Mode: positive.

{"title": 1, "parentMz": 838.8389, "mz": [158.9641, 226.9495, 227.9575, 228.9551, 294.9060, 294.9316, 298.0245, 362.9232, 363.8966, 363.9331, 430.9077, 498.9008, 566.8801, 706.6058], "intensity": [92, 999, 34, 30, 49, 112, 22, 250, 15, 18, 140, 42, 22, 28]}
Probably not a sample metabolite as such: salt cluster ion, C12H8O20F6Na11+. Retention 11.5 min.

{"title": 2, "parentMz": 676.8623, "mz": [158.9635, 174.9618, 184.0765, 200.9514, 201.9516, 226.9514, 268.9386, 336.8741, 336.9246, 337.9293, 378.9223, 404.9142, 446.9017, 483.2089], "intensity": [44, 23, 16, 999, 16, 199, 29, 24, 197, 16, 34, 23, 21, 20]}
Likely inorganic or metal-containing ion. Retention 12.3 min.

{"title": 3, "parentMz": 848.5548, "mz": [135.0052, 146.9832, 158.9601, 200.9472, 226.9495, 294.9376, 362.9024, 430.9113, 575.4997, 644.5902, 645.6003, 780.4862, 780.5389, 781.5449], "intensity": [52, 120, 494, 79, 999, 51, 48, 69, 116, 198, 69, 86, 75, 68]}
Tentatively the lipid PC 38:4 (C46H84NO8P, [M+K]+). Another ion of the same compound would help confirm this. Retention 11.6 min.

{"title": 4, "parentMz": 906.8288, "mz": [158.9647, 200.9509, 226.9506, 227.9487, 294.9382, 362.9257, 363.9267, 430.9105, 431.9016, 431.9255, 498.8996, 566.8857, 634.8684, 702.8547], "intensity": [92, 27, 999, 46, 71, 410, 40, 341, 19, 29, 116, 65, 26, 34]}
Probably not a sample metabolite as such: salt cluster ion, C13H13O26Na14+. Retention 12.2 min.

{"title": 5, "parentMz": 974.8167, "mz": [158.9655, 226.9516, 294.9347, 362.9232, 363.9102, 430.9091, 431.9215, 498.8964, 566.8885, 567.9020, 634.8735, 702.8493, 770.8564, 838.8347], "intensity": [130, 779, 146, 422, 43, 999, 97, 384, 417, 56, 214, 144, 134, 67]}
Probably not a sample metabolite as such: salt cluster ion, C14H14O28Na15+. Retention 12.2 min.

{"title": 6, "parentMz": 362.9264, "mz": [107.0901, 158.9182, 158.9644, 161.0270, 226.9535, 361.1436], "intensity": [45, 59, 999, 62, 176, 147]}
Likely inorganic or metal-containing ion. A better scan would help confirm this. Retention 11.7 min.

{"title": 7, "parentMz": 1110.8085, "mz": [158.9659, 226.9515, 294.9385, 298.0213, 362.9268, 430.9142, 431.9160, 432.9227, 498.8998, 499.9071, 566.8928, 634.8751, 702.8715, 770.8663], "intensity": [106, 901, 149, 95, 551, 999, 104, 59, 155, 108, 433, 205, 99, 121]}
Probably not a sample metabolite as such: salt cluster ion, C16H12O28F6Na15+. Retention 11.7 min.

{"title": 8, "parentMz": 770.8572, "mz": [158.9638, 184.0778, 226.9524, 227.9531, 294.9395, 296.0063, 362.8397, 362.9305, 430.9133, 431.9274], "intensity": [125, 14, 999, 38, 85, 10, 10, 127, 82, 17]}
Probably not a sample metabolite as such: salt cluster ion, C11H7O18F6Na10+. Retention 11.8 min.

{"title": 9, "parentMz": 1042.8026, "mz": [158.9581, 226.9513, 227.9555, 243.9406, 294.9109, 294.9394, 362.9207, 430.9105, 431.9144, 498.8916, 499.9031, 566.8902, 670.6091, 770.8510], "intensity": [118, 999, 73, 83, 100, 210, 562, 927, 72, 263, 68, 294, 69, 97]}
Probably not a sample metabolite as such: salt cluster ion, C15H13O28F3Na15+. Retention 11.5 min.

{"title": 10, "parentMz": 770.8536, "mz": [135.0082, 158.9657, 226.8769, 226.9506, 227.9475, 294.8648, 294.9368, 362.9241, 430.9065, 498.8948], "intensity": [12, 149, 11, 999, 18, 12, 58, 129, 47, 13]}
Probably not a sample metabolite as such: salt cluster ion, C11H7O18F6Na10+. Retention 11.3 min.

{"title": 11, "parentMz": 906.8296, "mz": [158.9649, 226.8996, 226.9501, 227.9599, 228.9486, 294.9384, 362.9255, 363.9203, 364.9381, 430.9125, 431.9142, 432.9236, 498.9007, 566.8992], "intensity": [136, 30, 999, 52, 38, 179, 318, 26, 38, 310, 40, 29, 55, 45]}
Probably not a sample metabolite as such: salt cluster ion, C13H13O26Na14+. Retention 11.8 min.

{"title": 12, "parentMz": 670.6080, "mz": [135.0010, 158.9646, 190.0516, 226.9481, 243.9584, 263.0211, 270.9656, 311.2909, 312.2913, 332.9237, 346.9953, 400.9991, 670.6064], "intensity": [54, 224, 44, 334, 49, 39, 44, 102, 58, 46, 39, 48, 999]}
Likely inorganic or metal-containing ion. A better scan would help confirm this. Retention 11.5 min.

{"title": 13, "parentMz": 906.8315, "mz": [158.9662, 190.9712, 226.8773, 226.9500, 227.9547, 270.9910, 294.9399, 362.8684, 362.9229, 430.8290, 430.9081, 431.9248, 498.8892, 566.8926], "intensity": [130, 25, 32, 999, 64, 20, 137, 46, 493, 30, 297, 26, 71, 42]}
Probably not a sample metabolite as such: salt cluster ion, C13H13O26Na14+. A better scan would help confirm this. Retention 11.3 min.

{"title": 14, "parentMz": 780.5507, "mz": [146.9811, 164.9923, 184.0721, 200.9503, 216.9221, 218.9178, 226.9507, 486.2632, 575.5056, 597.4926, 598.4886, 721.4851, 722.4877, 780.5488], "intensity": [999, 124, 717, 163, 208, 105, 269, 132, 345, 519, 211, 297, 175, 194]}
Peaks explained: 598.4886 C33H70NNaO4P+, 486.2632 C24H41NO7P+, 164.9923 C2H7NaO5P+, 146.9811 C2H5NaO4P+. Likely the lipid PC 34:2 (C42H80NO8P, [M+Na]+). Retention 12.1 min.

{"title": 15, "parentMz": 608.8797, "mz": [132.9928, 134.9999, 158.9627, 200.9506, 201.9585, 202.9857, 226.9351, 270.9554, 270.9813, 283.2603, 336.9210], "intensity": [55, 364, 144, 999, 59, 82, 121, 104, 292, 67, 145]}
Likely inorganic or metal-containing ion. Retention 11.4 min.

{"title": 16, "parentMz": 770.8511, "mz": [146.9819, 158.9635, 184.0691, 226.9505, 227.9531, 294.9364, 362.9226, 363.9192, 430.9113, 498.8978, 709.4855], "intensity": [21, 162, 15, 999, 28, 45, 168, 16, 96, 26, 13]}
Probably not a sample metabolite as such: salt cluster ion, C11H7O18F6Na10+. A better scan would help confirm this. Retention 12.2 min.

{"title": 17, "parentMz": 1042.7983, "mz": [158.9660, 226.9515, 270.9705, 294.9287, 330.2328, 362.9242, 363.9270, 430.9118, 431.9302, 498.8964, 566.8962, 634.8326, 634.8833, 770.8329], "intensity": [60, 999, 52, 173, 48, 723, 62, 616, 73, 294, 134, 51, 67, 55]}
Probably not a sample metabolite as such: salt cluster ion, C15H11O26F6Na14+. Retention 12.1 min.

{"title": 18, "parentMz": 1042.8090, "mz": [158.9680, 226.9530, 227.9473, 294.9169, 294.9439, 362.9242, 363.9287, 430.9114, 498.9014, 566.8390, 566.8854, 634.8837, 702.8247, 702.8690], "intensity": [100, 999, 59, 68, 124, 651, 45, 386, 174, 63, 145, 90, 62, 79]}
Probably not a sample metabolite as such: salt cluster ion, C15H13O28F3Na15+. Retention 12.0 min.

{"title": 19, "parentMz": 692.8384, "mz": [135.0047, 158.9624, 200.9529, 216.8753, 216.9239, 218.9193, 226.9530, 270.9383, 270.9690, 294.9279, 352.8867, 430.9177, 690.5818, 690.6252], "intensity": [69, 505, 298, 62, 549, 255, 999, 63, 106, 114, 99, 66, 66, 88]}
Likely inorganic or metal-containing ion. Retention 12.1 min.

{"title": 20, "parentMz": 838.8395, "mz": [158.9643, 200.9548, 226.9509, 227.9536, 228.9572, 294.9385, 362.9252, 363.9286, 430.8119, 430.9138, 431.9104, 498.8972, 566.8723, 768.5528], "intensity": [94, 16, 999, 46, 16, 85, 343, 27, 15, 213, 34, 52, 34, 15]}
Probably not a sample metabolite as such: salt cluster ion, C12H8O20F6Na11+. Retention 12.3 min.

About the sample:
Source given for the study: animalia
Acquired on: maXis
Preparation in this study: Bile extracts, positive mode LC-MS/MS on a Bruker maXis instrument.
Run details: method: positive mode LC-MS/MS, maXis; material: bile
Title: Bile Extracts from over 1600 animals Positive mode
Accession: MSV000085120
